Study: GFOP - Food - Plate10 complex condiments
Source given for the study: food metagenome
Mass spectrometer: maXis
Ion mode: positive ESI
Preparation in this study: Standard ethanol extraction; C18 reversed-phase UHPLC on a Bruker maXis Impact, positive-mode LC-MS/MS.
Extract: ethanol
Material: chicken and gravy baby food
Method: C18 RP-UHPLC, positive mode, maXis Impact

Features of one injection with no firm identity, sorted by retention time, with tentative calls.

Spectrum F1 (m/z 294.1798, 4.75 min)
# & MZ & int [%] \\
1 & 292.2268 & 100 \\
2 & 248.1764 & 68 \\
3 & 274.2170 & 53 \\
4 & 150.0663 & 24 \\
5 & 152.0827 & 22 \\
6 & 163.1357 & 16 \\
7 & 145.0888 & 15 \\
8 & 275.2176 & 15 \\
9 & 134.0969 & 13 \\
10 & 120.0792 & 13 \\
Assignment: Precursor loses CH2O2 to 248.1764. Small ions: 134.0969 C9H12N+. No confident formula. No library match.

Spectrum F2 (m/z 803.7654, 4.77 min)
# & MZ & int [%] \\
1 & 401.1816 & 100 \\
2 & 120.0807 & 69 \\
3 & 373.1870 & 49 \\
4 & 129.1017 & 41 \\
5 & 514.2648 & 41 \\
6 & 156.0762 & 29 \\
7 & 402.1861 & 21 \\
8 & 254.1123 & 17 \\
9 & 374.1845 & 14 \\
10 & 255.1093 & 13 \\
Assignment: Small ions: 120.0807 C8H10N+. Often a marker: 120.0807 (phenylalanine immonium); isomers are possible. No confident formula. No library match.

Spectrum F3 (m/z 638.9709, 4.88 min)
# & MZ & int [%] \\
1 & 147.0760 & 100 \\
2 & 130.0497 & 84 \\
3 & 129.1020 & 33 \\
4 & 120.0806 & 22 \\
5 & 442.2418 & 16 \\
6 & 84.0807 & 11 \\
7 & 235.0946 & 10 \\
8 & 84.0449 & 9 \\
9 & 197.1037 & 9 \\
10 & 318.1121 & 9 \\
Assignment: Small ions: 147.0760 C5H11N2O3+, 130.0497 C5H8NO3+, 120.0806 C8H10N+, 84.0807 C5H10N+, 84.0449 C4H6NO+. Often a marker: 120.0806 (phenylalanine immonium); isomers are possible. No confident formula. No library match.

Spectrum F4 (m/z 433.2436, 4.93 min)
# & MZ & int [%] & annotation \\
1 & 433.2435 & 100 & C22H33N4O5+ (precursor) \\
2 & 170.0920 & 25 & C7H12N3O2+ \\
3 & 389.2540 & 24 & C21H33N4O3+ (loss of CO2) \\
4 & 109.0760 & 17 & C6H9N2+ \\
5 & 153.0658 & 15 & C7H9N2O2+ \\
6 & 126.1020 & 12 & C6H12N3+ \\
7 & 210.1490 & 9 & C12H20NO2+ \\
8 & 180.1123 & 6 & C9H14N3O+ \\
9 & 264.1601 & 6 & C15H22NO3+ \\
10 & 390.2571 & 6 &  \\
Assignment: Tentative composition C22H33N4O5+. Estimated probability 0.63.
Structure candidates for C22H32N4O5 [M+H]+, most likely first: CCCC(=NCCC(=O)NC(Cc1cncn1C)C(=O)O)C1=C(O)CC(C)(C)CC1=O (in silico) 10%; something else 90%

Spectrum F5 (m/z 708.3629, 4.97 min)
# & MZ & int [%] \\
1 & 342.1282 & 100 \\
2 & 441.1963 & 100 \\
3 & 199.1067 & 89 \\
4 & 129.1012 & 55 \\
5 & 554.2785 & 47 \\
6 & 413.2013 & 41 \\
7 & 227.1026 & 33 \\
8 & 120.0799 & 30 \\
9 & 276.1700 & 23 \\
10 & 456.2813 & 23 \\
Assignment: No confident formula. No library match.

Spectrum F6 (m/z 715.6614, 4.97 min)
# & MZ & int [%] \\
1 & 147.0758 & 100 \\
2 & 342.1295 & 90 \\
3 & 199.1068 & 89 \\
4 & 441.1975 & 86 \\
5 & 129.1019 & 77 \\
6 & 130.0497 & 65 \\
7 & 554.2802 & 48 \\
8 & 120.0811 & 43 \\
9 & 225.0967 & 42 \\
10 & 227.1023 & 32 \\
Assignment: Small ions: 147.0758 C5H11N2O3+, 130.0497 C5H8NO3+, 120.0811 C8H10N+. Often a marker: 120.0811 (phenylalanine immonium); isomers are possible. No confident formula. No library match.

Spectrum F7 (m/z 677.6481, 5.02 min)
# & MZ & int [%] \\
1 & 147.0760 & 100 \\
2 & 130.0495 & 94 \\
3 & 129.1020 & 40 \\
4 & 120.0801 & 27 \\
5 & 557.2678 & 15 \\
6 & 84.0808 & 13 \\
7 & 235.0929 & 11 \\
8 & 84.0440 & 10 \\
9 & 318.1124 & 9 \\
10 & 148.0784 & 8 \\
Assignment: Small ions: 147.0760 C5H11N2O3+, 84.0808 C5H10N+. No confident formula. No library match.

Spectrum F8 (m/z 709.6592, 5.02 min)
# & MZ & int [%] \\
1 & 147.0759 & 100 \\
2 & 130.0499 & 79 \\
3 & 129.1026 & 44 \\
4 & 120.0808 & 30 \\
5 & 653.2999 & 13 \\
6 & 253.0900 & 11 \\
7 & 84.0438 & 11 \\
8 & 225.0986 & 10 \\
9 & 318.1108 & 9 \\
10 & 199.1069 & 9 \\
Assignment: Small ions: 147.0759 C5H11N2O3+, 130.0499 C5H8NO3+, 120.0808 C8H10N+. Often a marker: 120.0808 (phenylalanine immonium); isomers are possible. No confident formula. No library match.

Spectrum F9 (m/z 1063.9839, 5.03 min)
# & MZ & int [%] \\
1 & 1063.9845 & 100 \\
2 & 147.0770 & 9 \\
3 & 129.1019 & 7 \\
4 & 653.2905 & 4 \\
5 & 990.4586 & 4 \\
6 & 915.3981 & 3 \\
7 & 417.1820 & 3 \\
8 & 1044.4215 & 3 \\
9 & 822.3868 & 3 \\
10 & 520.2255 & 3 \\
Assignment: No confident formula. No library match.

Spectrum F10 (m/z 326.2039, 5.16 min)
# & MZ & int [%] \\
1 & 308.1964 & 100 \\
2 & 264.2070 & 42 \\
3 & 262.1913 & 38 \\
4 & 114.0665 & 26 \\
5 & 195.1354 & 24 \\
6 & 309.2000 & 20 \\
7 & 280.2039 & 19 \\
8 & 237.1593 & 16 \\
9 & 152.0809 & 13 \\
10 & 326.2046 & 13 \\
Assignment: Ranked ion formulas (unconfirmed): C14H29N3NaO4+ (85% of fragment height). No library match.

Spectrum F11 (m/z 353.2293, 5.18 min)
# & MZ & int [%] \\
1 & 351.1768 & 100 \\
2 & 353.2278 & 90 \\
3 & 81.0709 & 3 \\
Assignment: Tentative composition C18H34NaO5+. This scan alone may not settle the call.

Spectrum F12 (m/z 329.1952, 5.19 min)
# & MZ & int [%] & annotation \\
1 & 195.1384 & 100 & C12H19O2+ \\
2 & 151.1489 & 52 & C11H19+ \\
3 & 149.1319 & 29 & C11H17+ \\
4 & 109.1007 & 28 & C8H13+ \\
5 & 167.1439 & 25 & C11H19O+ \\
6 & 139.0755 & 23 & C8H11O2+ \\
7 & 114.0674 & 13 &  \\
8 & 137.0977 & 13 &  \\
9 & 125.0958 & 12 & C8H13O+ \\
10 & 107.0849 & 12 & C8H11+ \\
Assignment: Likely formula C17H28O6 ([M+H]+, ion C17H29O6+). Estimated probability 0.76.

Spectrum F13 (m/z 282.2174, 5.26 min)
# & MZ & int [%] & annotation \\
1 & 250.1911 & 100 & C14H24N3O+ (loss of CH4O) \\
2 & 179.1543 & 50 & C11H19N2+ \\
3 & 251.1933 & 21 &  \\
4 & 114.0651 & 15 & C4H8N3O+ \\
5 & 282.2172 & 14 & C15H28N3O2+ (precursor) \\
6 & 222.1965 & 8 & C13H24N3+ (loss of C2H4O2) \\
7 & 201.0549 & 5 &  \\
8 & 95.0840 & 5 &  \\
9 & 264.2076 & 5 & C15H26N3O+ (loss of H2O) \\
10 & 126.0703 & 4 &  \\
Assignment: Likely formula C15H27N3O2 ([M+H]+, ion C15H28N3O2+). Estimated probability 0.82.

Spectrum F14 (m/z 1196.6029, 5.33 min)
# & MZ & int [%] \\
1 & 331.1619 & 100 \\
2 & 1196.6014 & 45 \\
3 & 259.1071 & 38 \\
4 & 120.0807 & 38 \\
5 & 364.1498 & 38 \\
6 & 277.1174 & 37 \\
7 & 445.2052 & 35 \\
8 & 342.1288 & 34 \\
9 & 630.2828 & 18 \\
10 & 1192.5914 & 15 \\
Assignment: Small ions: 120.0807 C8H10N+. Often a marker: 120.0807 (phenylalanine immonium); isomers are possible. No confident formula. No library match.

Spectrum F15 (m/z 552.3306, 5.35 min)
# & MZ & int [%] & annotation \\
1 & 184.0733 & 100 & C5H15NO4P+ \\
2 & 552.3318 & 19 & C26H51NO9P+ (precursor) \\
3 & 104.1057 & 16 & C5H14NO+ \\
4 & 534.3160 & 11 & C26H49NO8P+ (loss of H2O) \\
5 & 185.0764 & 8 &  \\
6 & 535.3226 & 6 &  \\
7 & 452.2377 & 5 & C20H39NO8P+ \\
8 & 516.3108 & 4 & C26H47NO7P+ (loss of 2 H2O) \\
9 & 86.0980 & 4 &  \\
10 & 412.2100 & 3 &  \\
Assignment: A weak lead: LPC 18:2;O2, C26H50NO9P, [M+H]+. Estimated probability 0.87.

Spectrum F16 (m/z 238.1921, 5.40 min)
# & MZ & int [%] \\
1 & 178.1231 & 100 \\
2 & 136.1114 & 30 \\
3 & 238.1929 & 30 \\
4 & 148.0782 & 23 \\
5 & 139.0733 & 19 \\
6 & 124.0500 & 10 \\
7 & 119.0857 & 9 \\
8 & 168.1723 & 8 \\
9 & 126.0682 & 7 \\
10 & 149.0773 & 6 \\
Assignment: Small ions: 119.0857 C9H11+. Ranked ion formulas (unconfirmed): C13H24N3O+ (64% of fragment height). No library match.

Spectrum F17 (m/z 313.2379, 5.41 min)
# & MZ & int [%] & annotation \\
1 & 85.0286 & 100 & C4H5O2+ \\
2 & 257.1749 & 19 & C14H25O4+ (loss of C4H8) \\
3 & 144.1022 & 15 &  \\
4 & 155.1430 & 13 & C10H19O+ \\
5 & 282.2141 & 13 &  \\
6 & 141.0648 & 7 &  \\
7 & 129.0797 & 5 &  \\
8 & 105.0346 & 3 &  \\
9 & 149.0597 & 3 &  \\
Assignment: Tentative composition C18H33O4+. Estimated probability 0.64.

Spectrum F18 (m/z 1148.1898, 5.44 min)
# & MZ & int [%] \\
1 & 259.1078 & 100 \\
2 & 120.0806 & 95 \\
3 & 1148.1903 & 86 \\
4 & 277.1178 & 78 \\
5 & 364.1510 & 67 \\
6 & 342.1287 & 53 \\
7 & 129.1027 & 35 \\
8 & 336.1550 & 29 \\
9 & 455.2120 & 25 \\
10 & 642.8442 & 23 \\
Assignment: Small ions: 120.0806 C8H10N+. Often a marker: 120.0806 (phenylalanine immonium); isomers are possible. No confident formula. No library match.

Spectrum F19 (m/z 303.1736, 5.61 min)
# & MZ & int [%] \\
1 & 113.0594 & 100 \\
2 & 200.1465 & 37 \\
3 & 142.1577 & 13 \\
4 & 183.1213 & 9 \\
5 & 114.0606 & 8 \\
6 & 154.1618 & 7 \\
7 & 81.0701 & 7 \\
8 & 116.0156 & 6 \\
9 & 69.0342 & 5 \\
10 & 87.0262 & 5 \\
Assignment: Ranked ion formulas (unconfirmed): C14H27N2O3S+ (76% of fragment height). The first would be C14H26N2O3S as [M+H]+. Assuming C14H27N2O3S+: assigned ions: 200.1465 C11H22NS+, 183.1213 C11H19S+, 116.0156 C4H6NOS+, 113.0594 C6H9O2+, 87.0262 C4H7S+, 81.0701 C6H9+, 69.0342 C4H5O+. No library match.

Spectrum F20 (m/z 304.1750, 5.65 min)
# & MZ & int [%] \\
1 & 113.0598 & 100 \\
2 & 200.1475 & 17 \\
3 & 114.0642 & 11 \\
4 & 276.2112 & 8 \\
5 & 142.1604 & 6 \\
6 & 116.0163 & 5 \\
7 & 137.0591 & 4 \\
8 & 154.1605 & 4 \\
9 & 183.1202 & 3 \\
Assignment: Small ions: 142.1604 C9H20N+. Ranked ion formulas (unconfirmed): C14H26NO6+ (50% of fragment height). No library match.

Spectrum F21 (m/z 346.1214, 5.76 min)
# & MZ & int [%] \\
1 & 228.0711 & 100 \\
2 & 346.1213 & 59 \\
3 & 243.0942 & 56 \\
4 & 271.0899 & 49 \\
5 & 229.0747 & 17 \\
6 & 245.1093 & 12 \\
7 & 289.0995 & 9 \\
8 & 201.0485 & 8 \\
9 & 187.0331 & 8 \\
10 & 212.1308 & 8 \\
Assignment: Precursor loses C2H5NO2 to 271.0899. Ranked ion formulas (unconfirmed): C17H20N3O3S+ (97% of fragment height). The first would be C17H19N3O3S as [M+H]+. Assuming C17H20N3O3S+: fragments: 289.0995 C15H17N2O2S+, 271.0899 C15H15N2OS+, 243.0942 C14H15N2S+, 201.0485 C11H9N2S+, 187.0331 C10H7N2S+. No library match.

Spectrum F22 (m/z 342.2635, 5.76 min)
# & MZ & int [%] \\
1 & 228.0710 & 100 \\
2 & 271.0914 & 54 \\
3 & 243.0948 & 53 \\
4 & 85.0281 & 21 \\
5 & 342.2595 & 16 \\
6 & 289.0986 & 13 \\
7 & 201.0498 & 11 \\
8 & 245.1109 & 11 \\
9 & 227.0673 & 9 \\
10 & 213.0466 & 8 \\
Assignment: Tentative composition C19H36NO4+. This scan alone may not settle the call. Some main peaks are unassigned, so the spectrum may be mixed.

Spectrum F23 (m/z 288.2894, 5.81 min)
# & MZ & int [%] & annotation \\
1 & 288.2889 & 100 & C17H38NO2+ (precursor) \\
2 & 242.2460 & 31 & C15H32NO+ (loss of C2H6O) \\
3 & 120.1015 & 21 & C5H14NO2+ \\
4 & 201.0562 & 13 &  \\
5 & 102.0926 & 11 & C5H12NO+ \\
6 & 244.2682 & 9 &  \\
7 & 88.0771 & 9 & C4H10NO+ \\
8 & 135.0402 & 5 &  \\
9 & 118.0877 & 5 &  \\
10 & 171.0434 & 5 &  \\
Assignment: Composition C17H38NO2+; not identified further. Estimated probability 0.92.
Structure candidates, most likely first: Methyl hexadecanoate, CCCCCCCCCCCCCCCC(=O)OC as [M+NH4]+ 23%; dodecyl-bis(2-hydroxyethyl)-methylazanium, CCCCCCCCCCCC[N+](C)(CCO)CCO as [M]+ 8%; FA 17:0, CCCCCCCCCCCCCCCCC(=O)O as [M+NH4]+ 8%; something else 61%

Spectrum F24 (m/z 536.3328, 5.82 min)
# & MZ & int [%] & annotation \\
1 & 184.0733 & 100 & C5H15NO4P+ \\
2 & 518.3227 & 34 & C26H49NO7P+ (loss of H2O) \\
3 & 104.1069 & 19 & C5H14NO+ \\
4 & 519.3233 & 11 &  \\
5 & 185.0777 & 6 &  \\
6 & 500.3116 & 4 &  \\
7 & 124.9965 & 4 &  \\
8 & 258.1092 & 3 &  \\
Assignment: Likely formula C26H50NO8P ([M+H]+, ion C26H51NO8P+). Likely class: Glycerophospholipids. Estimated probability 0.80.

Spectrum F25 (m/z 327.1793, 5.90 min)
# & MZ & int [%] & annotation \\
1 & 195.1377 & 100 & C12H19O2+ \\
2 & 151.1470 & 35 & C11H19+ \\
3 & 109.1009 & 28 & C8H13+ \\
4 & 167.1427 & 27 & C11H19O+ \\
5 & 139.0756 & 27 & C8H11O2+ \\
6 & 149.1327 & 23 & C11H17+ \\
7 & 196.1378 & 11 &  \\
8 & 111.0771 & 7 &  \\
9 & 220.0775 & 7 &  \\
10 & 125.0955 & 7 & C8H13O+ \\
Assignment: Likely formula C17H26O6 ([M+H]+, ion C17H27O6+). Estimated probability 0.77.

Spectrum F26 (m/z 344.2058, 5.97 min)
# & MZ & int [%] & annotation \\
1 & 195.1372 & 100 & C12H19O2+ \\
2 & 151.1476 & 27 & C11H19+ \\
3 & 109.1002 & 17 & C8H13+ \\
4 & 167.1450 & 17 &  \\
5 & 149.1296 & 13 &  \\
6 & 196.1411 & 10 &  \\
7 & 125.0934 & 8 &  \\
8 & 139.0740 & 6 &  \\
9 & 177.1293 & 5 &  \\
10 & 145.0997 & 4 &  \\
Assignment: Tentative composition C17H30NO6+. Estimated probability 0.62.

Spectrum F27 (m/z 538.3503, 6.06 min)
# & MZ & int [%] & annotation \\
1 & 184.0736 & 100 & C5H15NO4P+ \\
2 & 520.3409 & 25 & C26H51NO7P+ (loss of H2O) \\
3 & 104.1067 & 25 & C5H14NO+ \\
4 & 521.3392 & 11 &  \\
5 & 536.3310 & 8 &  \\
6 & 185.0788 & 6 &  \\
7 & 502.3274 & 5 & C26H49NO6P+ (loss of 2 H2O) \\
8 & 479.2159 & 5 &  \\
9 & 86.0974 & 4 &  \\
10 & 538.3432 & 3 &  \\
Assignment: Probably LPC 18:1;O, C26H52NO8P, as [M+H]+. Estimated probability 0.90.

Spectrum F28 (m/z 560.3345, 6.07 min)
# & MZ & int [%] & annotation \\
1 & 184.0730 & 100 & C5H15NO4P+ \\
2 & 542.3242 & 37 & C28H49NO7P+ (loss of H2O) \\
3 & 104.1072 & 24 & C5H14NO+ \\
4 & 543.3257 & 8 &  \\
5 & 258.1117 & 6 &  \\
6 & 185.0751 & 5 &  \\
7 & 560.3326 & 4 & C28H51NO8P+ (precursor) \\
8 & 499.2398 & 4 &  \\
9 & 293.1424 & 4 &  \\
10 & 309.1312 & 4 &  \\
Assignment: Likely formula C28H50NO8P ([M+H]+, ion C28H51NO8P+). Likely class: Glycerophospholipids. Estimated probability 0.98.

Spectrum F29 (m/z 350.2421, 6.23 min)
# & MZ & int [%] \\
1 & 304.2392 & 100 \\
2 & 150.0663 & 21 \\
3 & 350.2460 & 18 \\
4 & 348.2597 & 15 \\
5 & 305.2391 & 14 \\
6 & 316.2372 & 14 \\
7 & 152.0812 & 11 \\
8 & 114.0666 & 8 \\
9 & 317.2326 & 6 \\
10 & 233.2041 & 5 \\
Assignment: Precursor loses CH2O2 to 304.2392. Ranked ion formulas (unconfirmed): C19H32N3O3+ (66% of fragment height). The first would be C19H31N3O3 as [M+H]+. Assuming C19H32N3O3+: fragment formulas: 304.2392 C18H30N3O+, 152.0812 C7H10N3O+, 150.0663 C7H8N3O+, 114.0666 C4H8N3O+. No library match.

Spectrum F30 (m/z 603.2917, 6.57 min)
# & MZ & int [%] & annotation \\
1 & 155.0101 & 100 & C3H8O5P+ \\
2 & 287.2362 & 54 & C20H31O+ \\
3 & 269.2263 & 31 & C20H29+ \\
4 & 98.9841 & 24 & H4O4P+ \\
5 & 133.1009 & 23 & C10H13+ \\
6 & 203.1797 & 20 & C15H23+ \\
7 & 361.2732 & 17 & C23H37O3+ \\
8 & 119.0855 & 16 & C9H11+ \\
9 & 171.1164 & 14 & C13H15+ \\
10 & 175.1488 & 13 & C13H19+ \\
Assignment: Tentative composition C29H48O11P+. Estimated probability 0.73.
